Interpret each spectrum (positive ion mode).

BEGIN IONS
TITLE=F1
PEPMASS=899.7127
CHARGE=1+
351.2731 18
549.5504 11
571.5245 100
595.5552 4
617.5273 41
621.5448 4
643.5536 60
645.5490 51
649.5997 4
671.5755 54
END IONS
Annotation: Best ion formula, uncertain: C57H96NaO6+. It comes off at 27.0 min.

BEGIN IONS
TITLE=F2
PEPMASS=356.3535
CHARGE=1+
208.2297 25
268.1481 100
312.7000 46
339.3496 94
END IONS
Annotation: Ion formula C22H46NO2+; adduct and structure open. Some main peaks are unassigned, so the spectrum may be mixed. It comes off at 27.0 min.

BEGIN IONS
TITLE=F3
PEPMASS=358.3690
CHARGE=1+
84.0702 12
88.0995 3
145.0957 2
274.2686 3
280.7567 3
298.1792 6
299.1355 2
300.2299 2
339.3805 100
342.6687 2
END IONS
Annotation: Best ion formula, uncertain: C22H48NO2+. It comes off at 27.1 min.

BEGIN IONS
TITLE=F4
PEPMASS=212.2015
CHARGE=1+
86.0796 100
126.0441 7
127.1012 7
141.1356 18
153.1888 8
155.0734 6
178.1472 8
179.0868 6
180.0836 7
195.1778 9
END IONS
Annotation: Best ion formula, uncertain: C13H26NO+. Some main peaks are unassigned, so the spectrum may be mixed. It comes off at 27.2 min.

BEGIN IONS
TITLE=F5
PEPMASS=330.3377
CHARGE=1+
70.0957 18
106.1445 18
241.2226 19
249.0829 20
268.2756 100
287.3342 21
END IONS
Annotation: Best ion formula, uncertain: C20H44NO2+. A better scan would help confirm this. It comes off at 27.2 min.

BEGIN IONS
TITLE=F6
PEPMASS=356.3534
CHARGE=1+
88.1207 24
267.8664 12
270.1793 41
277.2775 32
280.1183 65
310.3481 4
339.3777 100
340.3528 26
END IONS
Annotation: Best ion formula, uncertain: C22H46NO2+. It comes off at 27.2 min.

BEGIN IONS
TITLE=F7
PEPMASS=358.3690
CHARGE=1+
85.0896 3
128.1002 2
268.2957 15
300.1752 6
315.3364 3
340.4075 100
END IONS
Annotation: Best ion formula, uncertain: C22H48NO2+. Some main peaks are unassigned, so the spectrum may be mixed. It comes off at 27.2 min.

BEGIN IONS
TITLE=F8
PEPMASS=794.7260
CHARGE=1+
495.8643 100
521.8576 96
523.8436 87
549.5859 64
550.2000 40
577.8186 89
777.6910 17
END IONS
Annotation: Best ion formula, uncertain: C49H96NO6+. Some main peaks are unassigned, so the spectrum may be mixed. It comes off at 27.3 min.

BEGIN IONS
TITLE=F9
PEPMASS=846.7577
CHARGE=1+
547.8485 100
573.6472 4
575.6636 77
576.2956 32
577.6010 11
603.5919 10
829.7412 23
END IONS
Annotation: Ion formula C53H100NO6+; adduct and structure open. A better scan would help confirm this. Some main peaks are unassigned, so the spectrum may be mixed. It comes off at 27.3 min.

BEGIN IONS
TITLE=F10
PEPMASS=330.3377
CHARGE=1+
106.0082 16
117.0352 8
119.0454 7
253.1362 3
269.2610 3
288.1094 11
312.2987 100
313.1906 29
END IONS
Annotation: Best ion formula, uncertain: C20H44NO2+. Some main peaks are unassigned, so the spectrum may be mixed. It comes off at 27.3 min.

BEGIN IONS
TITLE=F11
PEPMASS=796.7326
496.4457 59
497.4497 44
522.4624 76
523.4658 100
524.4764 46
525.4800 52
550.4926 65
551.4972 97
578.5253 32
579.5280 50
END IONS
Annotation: Best ion formula, uncertain: C49H96NO6+. What was isolated is the M+2 isotope of that ion. It comes off at 27.3 min.

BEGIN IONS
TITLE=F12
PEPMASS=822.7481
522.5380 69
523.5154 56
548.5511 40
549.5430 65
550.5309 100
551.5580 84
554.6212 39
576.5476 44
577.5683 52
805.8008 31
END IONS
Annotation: Best ion formula, uncertain: C51H98NO6+. What was isolated is the M+2 isotope of that ion. It comes off at 27.3 min.

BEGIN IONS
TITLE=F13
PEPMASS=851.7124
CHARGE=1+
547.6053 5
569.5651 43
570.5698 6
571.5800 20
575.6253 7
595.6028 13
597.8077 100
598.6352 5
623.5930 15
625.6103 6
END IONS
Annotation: Ion formula C53H96NaO6+; adduct and structure open. A better scan would help confirm this. It comes off at 27.4 min.

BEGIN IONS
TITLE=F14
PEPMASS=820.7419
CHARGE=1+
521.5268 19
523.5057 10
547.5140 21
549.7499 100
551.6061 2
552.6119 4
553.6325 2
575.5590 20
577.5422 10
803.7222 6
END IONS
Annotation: Best ion formula, uncertain: C51H98NO6+. Some main peaks are unassigned, so the spectrum may be mixed. It comes off at 27.4 min.

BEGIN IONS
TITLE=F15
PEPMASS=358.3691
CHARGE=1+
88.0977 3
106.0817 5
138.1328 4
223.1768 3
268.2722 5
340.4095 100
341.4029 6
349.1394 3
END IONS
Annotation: Best ion formula, uncertain: C22H48NO2+. It comes off at 27.4 min.

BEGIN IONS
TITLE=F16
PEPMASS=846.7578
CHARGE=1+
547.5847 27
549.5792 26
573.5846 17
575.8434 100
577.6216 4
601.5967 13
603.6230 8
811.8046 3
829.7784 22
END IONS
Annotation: Best ion formula, uncertain: C53H100NO6+. Some main peaks are unassigned, so the spectrum may be mixed. It comes off at 27.4 min.

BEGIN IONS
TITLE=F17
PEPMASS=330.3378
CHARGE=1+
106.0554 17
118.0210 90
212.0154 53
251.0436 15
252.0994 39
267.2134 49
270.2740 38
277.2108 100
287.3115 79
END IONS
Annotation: Best ion formula, uncertain: C20H44NO2+. Some main peaks are unassigned, so the spectrum may be mixed. It comes off at 27.5 min.

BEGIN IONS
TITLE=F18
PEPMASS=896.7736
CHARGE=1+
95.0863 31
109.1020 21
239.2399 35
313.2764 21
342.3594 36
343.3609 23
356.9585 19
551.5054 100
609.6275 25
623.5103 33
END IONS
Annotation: Best ion formula, uncertain: C57H102NO6+. It comes off at 27.5 min.

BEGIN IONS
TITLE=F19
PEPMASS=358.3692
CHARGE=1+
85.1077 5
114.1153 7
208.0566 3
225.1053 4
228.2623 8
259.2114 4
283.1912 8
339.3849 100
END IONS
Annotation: Best ion formula, uncertain: C22H48NO2+. It comes off at 27.5 min.

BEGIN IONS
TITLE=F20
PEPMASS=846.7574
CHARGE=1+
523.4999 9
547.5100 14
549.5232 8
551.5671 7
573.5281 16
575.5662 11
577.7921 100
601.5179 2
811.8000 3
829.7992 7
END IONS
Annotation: Best ion formula, uncertain: C53H100NO6+. A better scan would help confirm this. Some main peaks are unassigned, so the spectrum may be mixed. It comes off at 27.6 min.

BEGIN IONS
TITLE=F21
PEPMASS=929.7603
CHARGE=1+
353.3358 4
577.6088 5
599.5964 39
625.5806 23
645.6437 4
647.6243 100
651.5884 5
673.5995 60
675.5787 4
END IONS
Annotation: Ion formula C59H102NaO6+; adduct and structure open. A better scan would help confirm this. It comes off at 27.7 min.

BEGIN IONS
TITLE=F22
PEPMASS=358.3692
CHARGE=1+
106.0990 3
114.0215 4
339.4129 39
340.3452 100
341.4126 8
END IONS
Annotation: Ion formula C22H48NO2+; adduct and structure open. A better scan would help confirm this. Some main peaks are unassigned, so the spectrum may be mixed. It comes off at 27.7 min.

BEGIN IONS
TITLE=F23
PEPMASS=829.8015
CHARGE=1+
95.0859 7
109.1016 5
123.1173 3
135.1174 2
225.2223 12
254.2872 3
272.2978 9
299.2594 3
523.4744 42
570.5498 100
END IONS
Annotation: Fragments with one fitting formula: 109.1016 C8H13+, 95.0859 C7H11+. It comes off at 27.7 min.

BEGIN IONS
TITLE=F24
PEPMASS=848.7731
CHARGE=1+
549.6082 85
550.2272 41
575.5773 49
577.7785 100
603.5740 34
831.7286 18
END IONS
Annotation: Best ion formula, uncertain: C53H102NO6+. It comes off at 27.7 min.

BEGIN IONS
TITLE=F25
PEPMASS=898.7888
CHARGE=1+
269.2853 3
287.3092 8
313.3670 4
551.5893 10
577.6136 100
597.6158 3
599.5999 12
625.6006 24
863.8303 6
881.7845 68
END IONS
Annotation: Best ion formula, uncertain: C57H104NO6+. It comes off at 27.7 min.

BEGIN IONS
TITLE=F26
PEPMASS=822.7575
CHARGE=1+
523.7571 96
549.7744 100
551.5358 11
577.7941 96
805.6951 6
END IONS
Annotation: Best ion formula, uncertain: C51H100NO6+. A better scan would help confirm this. Some main peaks are unassigned, so the spectrum may be mixed. It comes off at 27.8 min.

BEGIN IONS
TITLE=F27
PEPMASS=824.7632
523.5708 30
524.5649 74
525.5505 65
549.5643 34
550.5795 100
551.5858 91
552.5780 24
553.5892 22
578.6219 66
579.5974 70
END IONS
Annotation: Best ion formula, uncertain: C51H100NO6+. What was isolated is the M+2 isotope of that ion. It comes off at 27.8 min.

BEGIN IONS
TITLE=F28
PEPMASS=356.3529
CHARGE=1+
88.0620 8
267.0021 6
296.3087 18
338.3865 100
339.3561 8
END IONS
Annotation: Best ion formula, uncertain: C22H46NO2+. Some main peaks are unassigned, so the spectrum may be mixed. It comes off at 27.8 min.

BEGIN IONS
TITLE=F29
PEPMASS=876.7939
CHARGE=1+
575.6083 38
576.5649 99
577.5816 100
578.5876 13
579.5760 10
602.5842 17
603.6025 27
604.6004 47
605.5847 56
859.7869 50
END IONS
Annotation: Best ion formula, uncertain: C55H104NO6+. What was isolated is the M+2 isotope of that ion. It comes off at 27.8 min.

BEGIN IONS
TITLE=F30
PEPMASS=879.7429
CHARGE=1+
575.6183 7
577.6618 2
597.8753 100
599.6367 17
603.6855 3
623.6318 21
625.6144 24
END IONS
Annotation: Ion formula C55H100NaO6+; adduct and structure open. A better scan would help confirm this. It comes off at 27.9 min.

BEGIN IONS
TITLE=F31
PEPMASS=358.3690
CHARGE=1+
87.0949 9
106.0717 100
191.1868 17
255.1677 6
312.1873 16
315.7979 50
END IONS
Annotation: Best ion formula, uncertain: C22H48NO2+. Some main peaks are unassigned, so the spectrum may be mixed. It comes off at 27.9 min.

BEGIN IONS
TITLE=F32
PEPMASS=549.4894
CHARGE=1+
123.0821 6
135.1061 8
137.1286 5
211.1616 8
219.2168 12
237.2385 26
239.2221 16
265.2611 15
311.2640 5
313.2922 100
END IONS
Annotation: Ion formula C35H65O4+; adduct and structure open. A better scan would help confirm this. Some main peaks are unassigned, so the spectrum may be mixed. It comes off at 27.9 min.

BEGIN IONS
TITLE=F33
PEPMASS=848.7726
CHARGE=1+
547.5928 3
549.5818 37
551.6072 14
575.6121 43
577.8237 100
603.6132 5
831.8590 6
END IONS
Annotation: Best ion formula, uncertain: C53H102NO6+. Some main peaks are unassigned, so the spectrum may be mixed. It comes off at 27.9 min.

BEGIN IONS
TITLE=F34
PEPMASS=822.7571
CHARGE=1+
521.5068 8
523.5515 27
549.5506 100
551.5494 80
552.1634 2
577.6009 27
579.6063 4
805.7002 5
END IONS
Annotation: Best ion formula, uncertain: C51H100NO6+. A better scan would help confirm this. It comes off at 27.9 min.

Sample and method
Species: Homo sapiens
Acquired on: LTQ Orbitrap Velos
Time: 48 h
Material: cells
Strain: HEK293T
Treatment: viral protein orf6 plasmid
Data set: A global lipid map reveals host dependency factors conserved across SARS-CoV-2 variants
